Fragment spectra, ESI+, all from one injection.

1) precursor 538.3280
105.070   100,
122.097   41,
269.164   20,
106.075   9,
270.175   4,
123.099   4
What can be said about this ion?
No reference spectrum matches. No formula scored well. Small ions: 122.097 C8H12N+, 105.070 C8H9+. It comes off at 23.4 min.

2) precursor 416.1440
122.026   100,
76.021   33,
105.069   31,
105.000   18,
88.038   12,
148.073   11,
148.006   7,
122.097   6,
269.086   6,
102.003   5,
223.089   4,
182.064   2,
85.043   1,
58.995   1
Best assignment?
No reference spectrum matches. Candidate ion formulas, none certain: C24H22N3O2S+, score 0.14. Small ions: 122.097 C8H12N+, 88.038 C3H6NO2+. It comes off at 23.4 min.

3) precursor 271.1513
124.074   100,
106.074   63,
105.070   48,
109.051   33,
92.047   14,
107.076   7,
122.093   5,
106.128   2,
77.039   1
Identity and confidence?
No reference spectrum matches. No formula scored well. It comes off at 23.5 min.

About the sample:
Species: Streptomyces sp.
Acquired on: 6530A Q-TOF LC/MS
Latitude and longitude as deposited: 18.06 N, 89.48 W
Strain: KL118A
Study: Mexican Actinobacterial Isolates
Tags: Streptomyces, Nocardia, Natural products
Repository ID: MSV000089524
